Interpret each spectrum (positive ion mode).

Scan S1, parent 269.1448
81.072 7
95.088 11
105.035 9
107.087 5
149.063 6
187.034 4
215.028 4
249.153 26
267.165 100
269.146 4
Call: Low-mass fragments fit 95.088 C7H11+, 81.072 C6H9+. Formula: undetermined. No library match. Eluted at 5.3 min.

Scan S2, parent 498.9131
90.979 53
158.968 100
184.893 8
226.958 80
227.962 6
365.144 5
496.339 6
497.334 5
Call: Reads as inorganic or metal-containing ion. Eluted at 9.9 min.

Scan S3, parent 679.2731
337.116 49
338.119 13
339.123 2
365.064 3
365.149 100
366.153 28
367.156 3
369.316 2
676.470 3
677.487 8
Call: Candidate ion formulas, none certain: C37H43O12+ (85% of fragment height). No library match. Eluted at 8.2 min.

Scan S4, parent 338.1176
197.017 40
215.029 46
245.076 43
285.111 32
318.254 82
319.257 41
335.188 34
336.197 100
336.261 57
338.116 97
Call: Formula: undetermined. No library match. Eluted at 4.9 min.

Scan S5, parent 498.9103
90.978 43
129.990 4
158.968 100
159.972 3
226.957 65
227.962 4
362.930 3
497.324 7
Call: Reads as inorganic or metal-containing ion. Eluted at 10.6 min.

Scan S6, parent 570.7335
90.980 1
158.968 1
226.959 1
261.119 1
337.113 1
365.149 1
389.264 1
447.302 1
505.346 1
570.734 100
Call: Reads as inorganic or metal-containing ion. A better scan would help confirm this. Eluted at 10.1 min.

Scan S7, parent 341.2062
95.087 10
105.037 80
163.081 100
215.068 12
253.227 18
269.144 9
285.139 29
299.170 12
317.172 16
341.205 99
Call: Low-mass fragments fit 95.087 C7H11+. Formula: undetermined. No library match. Eluted at 5.9 min.

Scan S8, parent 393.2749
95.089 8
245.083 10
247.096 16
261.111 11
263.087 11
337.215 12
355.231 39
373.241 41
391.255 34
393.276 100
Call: Precursor loses C4H8 to 337.215. Formula: undetermined. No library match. Eluted at 6.2 min.

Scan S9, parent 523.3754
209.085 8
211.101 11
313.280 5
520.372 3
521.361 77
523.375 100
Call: Candidate ion formulas, none certain: C29H51N2O6+ (91% of fragment height). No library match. Eluted at 8.6 min.

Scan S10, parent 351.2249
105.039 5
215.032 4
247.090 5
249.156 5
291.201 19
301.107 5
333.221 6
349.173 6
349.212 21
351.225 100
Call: Precursor loses C2H4O2 to 291.201. Formula: undetermined. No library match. Eluted at 5.7 min.

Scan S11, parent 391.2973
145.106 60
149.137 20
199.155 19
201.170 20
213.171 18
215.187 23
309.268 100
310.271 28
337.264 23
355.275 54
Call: Precursor loses 2 H2O to 355.275, 3 H2O to 337.264. Formula: undetermined. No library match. Eluted at 5.6 min.

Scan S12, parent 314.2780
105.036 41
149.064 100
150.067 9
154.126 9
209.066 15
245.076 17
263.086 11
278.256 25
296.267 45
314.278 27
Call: Precursor loses H2O to 296.267, 2 H2O to 278.256. Formula: undetermined. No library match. Eluted at 4.9 min.

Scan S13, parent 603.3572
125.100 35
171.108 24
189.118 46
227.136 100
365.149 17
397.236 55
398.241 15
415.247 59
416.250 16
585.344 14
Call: Precursor loses H2O to 585.344. Formula: undetermined. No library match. Eluted at 5.8 min.

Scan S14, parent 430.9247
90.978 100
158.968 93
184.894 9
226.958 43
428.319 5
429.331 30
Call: Reads as inorganic or metal-containing ion. Eluted at 10.1 min.

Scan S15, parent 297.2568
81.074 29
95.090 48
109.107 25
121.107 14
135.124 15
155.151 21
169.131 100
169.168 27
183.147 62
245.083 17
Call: Formula: undetermined. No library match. Eluted at 7.0 min.

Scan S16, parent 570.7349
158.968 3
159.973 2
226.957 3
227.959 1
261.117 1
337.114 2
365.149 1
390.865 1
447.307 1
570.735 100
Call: Reads as inorganic or metal-containing ion. Eluted at 10.0 min.

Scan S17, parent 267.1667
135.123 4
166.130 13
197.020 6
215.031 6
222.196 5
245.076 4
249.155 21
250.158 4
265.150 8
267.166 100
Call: Precursor loses H2O to 249.155, C5H8O4 to 135.123. Formula: undetermined. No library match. Eluted at 5.9 min.

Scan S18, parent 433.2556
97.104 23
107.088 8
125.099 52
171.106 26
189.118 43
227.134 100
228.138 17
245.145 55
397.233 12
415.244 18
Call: Precursor loses H2O to 415.244, 2 H2O to 397.233. Formula: undetermined. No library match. Eluted at 4.8 min.

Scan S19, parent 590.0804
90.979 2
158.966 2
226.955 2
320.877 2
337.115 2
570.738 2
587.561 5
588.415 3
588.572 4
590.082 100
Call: Reads as inorganic or metal-containing ion. Eluted at 10.2 min.

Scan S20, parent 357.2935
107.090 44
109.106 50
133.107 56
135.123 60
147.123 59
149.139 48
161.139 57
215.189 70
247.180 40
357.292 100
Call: Low-mass fragments fit 161.139 C6H17N4O+, 149.139 C5H17N4O+. Formula: undetermined. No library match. Eluted at 5.9 min.

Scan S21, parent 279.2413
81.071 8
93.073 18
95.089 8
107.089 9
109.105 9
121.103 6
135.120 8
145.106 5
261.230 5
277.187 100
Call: Low-mass fragments fit 81.071 C6H9+. Formula: undetermined. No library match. Eluted at 5.5 min.

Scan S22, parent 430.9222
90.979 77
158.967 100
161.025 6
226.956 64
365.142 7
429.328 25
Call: Reads as inorganic or metal-containing ion. Eluted at 10.6 min.

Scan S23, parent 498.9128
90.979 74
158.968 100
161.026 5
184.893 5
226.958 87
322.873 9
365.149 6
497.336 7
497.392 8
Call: Reads as inorganic or metal-containing ion. Eluted at 9.8 min.

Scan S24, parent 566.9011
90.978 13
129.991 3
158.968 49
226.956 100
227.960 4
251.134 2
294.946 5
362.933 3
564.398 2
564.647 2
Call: Reads as inorganic or metal-containing ion. Eluted at 10.7 min.

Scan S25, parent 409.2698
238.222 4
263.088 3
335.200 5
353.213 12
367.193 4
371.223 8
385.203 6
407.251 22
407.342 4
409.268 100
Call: Formula: undetermined. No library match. Eluted at 5.5 min.

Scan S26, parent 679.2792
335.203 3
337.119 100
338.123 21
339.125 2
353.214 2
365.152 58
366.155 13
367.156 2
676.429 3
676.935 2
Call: Candidate ion formulas, none certain: C30H47O17+ (81% of fragment height); C37H43O12+ (81% of fragment height). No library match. Eluted at 6.6 min.

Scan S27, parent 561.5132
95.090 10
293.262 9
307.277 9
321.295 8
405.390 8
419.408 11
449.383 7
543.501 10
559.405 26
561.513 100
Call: Precursor loses H2O to 543.501. Formula: undetermined. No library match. Eluted at 6.8 min.

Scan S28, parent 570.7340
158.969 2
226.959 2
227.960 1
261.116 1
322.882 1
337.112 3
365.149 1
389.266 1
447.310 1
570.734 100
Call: Reads as inorganic or metal-containing ion. A better scan would help confirm this. Eluted at 10.0 min.

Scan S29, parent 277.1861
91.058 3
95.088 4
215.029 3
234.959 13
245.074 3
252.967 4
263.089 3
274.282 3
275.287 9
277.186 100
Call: Formula: undetermined. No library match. Eluted at 5.3 min.

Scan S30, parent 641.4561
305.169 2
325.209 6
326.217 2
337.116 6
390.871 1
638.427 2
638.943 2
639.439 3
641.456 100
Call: Candidate ion formulas, none certain: C36H66O7P+ (84% of fragment height). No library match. Eluted at 8.5 min.

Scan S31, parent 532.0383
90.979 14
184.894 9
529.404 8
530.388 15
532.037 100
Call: Reads as inorganic or metal-containing ion. A better scan would help confirm this. Eluted at 9.6 min.

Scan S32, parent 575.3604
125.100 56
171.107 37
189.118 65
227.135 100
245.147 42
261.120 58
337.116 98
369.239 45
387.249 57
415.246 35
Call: Formula: undetermined. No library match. Eluted at 5.7 min.

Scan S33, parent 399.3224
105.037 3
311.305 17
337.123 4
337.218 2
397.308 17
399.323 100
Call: Candidate ion formulas, none certain: C22H43N2O4+ (61% of fragment height). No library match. Eluted at 8.1 min.

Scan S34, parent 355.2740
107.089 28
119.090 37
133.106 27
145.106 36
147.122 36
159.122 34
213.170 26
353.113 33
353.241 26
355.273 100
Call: Formula: undetermined. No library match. Eluted at 5.2 min.

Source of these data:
Sample origin: Homo sapiens
MS platform: impact
Preparation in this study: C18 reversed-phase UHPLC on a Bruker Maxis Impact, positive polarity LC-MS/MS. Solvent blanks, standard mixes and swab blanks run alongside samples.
Material: Urine
Method: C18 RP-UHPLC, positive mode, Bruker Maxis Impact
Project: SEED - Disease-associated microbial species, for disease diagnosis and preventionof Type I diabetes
